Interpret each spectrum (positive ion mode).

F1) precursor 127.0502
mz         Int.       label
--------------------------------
55.9349    6.7
81.0338    2.1
82.0653    4.9
84.0446    10.5       C4H6NO+ loss of HNCO
100.0246   4.9
100.0758   2.8
105.0033   4.4
109.0398   6.7        C5H5N2O+ loss of H2O
110.0238   24.7       C5H4NO2+ loss of NH3
127.0503   100.0      C5H7N2O2+ precursor
Interpretation: Tentatively Thymine, Cc1cnc(O)nc1O (C5H6N2O2, [M+H]+). This scan alone may not settle the call. RT 0.4 min.
Chance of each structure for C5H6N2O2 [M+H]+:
  Thymine, Cc1cnc(O)nc1O 55%
  5-methyl-1,2-dihydropyridazine-3,4-dione, Cc1c[nH][nH]c(=O)c1=O 10%
  6-hydroxy-5-methyl-1H-pyrazin-2-one, Cc1ncc(=O)[nH]c1O 3%
  none of these 32%

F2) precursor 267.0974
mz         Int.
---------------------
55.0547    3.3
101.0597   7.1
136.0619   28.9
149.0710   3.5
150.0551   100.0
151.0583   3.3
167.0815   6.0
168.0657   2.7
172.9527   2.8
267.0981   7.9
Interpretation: Formula candidates: C12H15N2O5+ 0.81. The first would be C12H14N2O5 as [M+H]+. Under C12H15N2O5+: fragment formulas: 167.0815 C8H11N2O2+, 150.0551 C8H8NO2+, 101.0597 C5H9O2+. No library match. RT 0.4 min.

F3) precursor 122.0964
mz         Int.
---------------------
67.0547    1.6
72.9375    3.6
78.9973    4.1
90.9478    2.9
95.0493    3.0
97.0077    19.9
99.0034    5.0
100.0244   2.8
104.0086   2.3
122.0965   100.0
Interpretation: Ion formula C8H12N+; adduct and structure open. This scan alone may not settle the call. RT 0.4 min.

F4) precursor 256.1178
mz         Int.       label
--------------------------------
55.0548    11.3       C4H7+
84.0812    9.7        C5H10N+
87.0442    14.6       C4H7O2+
101.0598   26.2       C5H9O2+
140.0706   7.9        C7H10NO2+
152.0706   8.7        C8H10NO2+
156.0656   21.5       C7H10NO3+
238.0706   7.4
238.1051   21.8
256.1185   100.0      C12H18NO5+ precursor
Interpretation: Ion C12H18NO5+, likely [M+H]+ of C12H17NO5; structure open. RT 0.4 min.

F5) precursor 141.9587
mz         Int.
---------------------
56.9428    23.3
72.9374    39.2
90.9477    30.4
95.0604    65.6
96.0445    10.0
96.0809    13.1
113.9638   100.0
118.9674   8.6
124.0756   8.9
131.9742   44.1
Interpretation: Likely iron adduct ion: FeC3H4NO2+. RT 0.4 min.

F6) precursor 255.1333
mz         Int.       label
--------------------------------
55.0548    7.0        C4H7+
84.0809    8.2        C5H10N+
87.0441    7.0        C4H7O2+
91.8660    7.3
101.0599   15.5       C5H9O2+
164.0707   7.1        C9H10NO2+ loss of C3H9NO2
169.0973   9.6        C8H13N2O2+ loss of C4H6O2
172.9523   11.5
236.9416   7.0
255.1346   100.0      C12H19N2O4+ precursor
Interpretation: Ion formula probably C12H19N2O4+. This scan alone may not settle the call. RT 0.4 min.

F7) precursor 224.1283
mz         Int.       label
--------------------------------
87.0441    11.2       C4H7O2+
93.0700    9.4        C7H9+
101.0597   14.4       C5H9O2+
124.0395   12.2       C6H6NO2+
124.0756   14.7       C7H10NO+
165.0549   12.4       C9H9O3+ loss of C3H9N
178.0724   8.6
192.0875   8.2
205.0972   13.7
224.1279   100.0      C12H18NO3+ precursor
Interpretation: Ion formula probably C12H18NO3+. RT 0.4 min.

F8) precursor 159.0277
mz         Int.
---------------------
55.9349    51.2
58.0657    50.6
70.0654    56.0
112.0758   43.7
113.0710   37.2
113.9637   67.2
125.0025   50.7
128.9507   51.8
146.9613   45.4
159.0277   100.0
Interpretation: No confident formula. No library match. RT 0.4 min.

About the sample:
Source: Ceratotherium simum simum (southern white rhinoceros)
Acquired on: Q Exactive
Study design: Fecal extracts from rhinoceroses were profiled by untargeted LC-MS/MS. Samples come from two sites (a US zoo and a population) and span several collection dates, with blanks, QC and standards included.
This injection: method: C18 reverse phase, positive ESI, Q Exactive; latitude and longitude as deposited: 32.88 N, 117.23 W; setting: zoo; sex: female; health: healthy; extract: methanol-water (1:1); material: feces
Data set: SD Zoo - Rhino fecal samples 2019
Tags: Rhino, fecal
